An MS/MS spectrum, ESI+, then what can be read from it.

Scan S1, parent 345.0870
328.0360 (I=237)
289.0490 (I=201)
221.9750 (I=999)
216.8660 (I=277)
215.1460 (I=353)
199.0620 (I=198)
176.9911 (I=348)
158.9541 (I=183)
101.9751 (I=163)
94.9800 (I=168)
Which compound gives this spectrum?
No confident formula. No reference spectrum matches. RT = 57.1 min

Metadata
Sample origin: Homo sapiens
Acquired on: Orbitrap Eclipse
Preparation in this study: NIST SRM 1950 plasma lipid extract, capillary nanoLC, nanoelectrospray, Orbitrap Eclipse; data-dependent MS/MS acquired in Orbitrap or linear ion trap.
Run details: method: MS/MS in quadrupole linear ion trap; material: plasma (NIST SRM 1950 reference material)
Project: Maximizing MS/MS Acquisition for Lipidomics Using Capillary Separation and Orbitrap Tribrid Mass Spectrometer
